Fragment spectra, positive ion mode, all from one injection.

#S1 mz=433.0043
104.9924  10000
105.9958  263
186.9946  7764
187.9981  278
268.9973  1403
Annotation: Likely salt cluster ion: C10H15O10Na6+. Confidence 0.68. Observed at 764 s.

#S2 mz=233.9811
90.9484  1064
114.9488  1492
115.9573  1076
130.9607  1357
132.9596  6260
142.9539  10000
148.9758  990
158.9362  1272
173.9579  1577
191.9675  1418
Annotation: Likely inorganic or metal-containing ion. Confidence 0.80. Observed at 890 s.

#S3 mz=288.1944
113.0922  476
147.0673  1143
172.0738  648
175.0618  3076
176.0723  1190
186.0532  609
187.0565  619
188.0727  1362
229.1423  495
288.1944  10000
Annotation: The ion is C18H26NO2+. Observed at 666 s.

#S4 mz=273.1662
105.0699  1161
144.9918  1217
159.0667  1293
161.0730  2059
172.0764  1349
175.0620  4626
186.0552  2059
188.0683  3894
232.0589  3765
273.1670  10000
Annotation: Fragments with one fitting formula: 105.0699 C8H9+. Observed at 608 s.

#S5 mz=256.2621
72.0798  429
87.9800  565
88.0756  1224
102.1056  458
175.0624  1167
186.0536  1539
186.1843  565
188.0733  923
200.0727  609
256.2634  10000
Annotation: Ion C16H34NO+, likely [M+H]+ of C16H33NO; structure open. Observed at 496 s.

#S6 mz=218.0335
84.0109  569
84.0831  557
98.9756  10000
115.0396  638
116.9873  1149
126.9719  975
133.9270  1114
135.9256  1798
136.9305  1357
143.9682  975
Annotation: Likely inorganic or metal-containing ion. Confidence 0.80. Observed at 810 s.

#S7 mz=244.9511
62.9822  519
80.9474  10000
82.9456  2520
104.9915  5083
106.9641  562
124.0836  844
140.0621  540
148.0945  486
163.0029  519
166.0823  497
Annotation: Likely inorganic or metal-containing ion. Confidence 0.80. Observed at 760 s.

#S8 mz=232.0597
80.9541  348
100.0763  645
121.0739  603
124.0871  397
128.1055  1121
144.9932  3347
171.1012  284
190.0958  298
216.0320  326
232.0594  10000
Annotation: Likely 3[N-Morpholino]propane sulfonic acid, O=S(=O)(O)CCCN1CCOCC1 (C7H15NO4S, [M+Na]+). A better scan would help confirm this. Confidence 0.87. Observed at 754 s.
Structure candidates for C7H15NO4S [M+Na]+, most likely first: 3[N-Morpholino]propane sulfonic acid, O=S(=O)(O)CCCN1CCOCC1 (0.87) | something else (0.13)

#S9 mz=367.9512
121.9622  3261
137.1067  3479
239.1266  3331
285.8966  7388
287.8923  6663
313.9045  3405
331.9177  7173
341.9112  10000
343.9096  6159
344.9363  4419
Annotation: Likely inorganic or metal-containing ion. A better scan would help confirm this. Confidence 0.74. Observed at 707 s.

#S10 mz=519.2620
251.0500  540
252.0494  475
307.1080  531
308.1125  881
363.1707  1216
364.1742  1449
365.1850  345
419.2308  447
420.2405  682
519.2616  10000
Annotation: No annotation. Observed at 609 s.

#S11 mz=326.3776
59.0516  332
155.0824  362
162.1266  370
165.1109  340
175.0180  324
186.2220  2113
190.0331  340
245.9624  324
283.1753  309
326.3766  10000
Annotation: [M]+ of C22H48N; a weak lead is Didecyl-dimethylammonium, CCCCCCCCCC[N+](C)(C)CCCCCCCCCC or something close to it. Observed at 646 s.

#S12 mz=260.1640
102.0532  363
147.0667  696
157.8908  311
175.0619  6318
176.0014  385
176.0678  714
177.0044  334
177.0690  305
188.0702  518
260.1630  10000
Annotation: [M+H]+ of C16H21NO2; probably 2-heptyl-3-hydroxy-4(1H)-Quinolone, CCCCCCCc1nc2ccccc2c(O)c1O or a near isomer. Likely class: Quinolines and derivatives. Confidence 0.74. Observed at 792 s.
Structure candidates for C16H21NO2 [M+H]+, most likely first: 2-heptyl-3-hydroxy-4(1H)-Quinolone, CCCCCCCc1nc2ccccc2c(O)c1O (0.45) | something else (0.55)

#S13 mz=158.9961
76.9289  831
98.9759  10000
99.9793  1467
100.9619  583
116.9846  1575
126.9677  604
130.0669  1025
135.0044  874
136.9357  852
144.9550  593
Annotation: Likely inorganic or metal-containing ion. Confidence 0.80. Observed at 811 s.

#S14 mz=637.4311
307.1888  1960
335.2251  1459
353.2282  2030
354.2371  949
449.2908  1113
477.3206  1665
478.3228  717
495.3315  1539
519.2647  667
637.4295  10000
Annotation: Unknown. Observed at 586 s.

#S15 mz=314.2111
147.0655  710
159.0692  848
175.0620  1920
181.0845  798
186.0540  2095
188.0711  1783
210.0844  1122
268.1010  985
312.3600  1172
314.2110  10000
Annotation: Tentative composition C20H28NO2+. A better scan would help confirm this. Observed at 535 s.

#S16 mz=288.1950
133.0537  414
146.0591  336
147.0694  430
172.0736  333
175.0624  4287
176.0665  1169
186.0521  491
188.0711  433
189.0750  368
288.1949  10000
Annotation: The ion is C18H26NO2+. A better scan would help confirm this. Confidence 0.96. Observed at 554 s.

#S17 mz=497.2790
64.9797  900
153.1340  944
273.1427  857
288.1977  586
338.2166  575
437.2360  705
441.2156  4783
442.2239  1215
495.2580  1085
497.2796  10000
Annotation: Neutral losses: C4H8 to 441.2156. Tentative composition C24H41N4O5S+. A better scan would help confirm this. Confidence 0.68. Observed at 588 s.
Structure candidates for C24H40N4O5S [M+H]+, most likely first: Cc1c(C)c(S(=O)(=O)NC(N)=NCCCC(N)C(=O)OC(C)(C)C)c(C)c2c1OC(C)(C)CC2 (0.35) | something else (0.65)

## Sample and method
Species: Pseudomonas aeruginosa
Acquired on: impact
Preparation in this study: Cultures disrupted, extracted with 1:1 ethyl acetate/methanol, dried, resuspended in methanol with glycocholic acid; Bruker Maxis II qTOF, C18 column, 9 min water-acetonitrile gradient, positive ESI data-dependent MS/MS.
Medium: LB
Time: 72 h
Strain: PAO1
Setting: static 24-well plate, 37 C
Data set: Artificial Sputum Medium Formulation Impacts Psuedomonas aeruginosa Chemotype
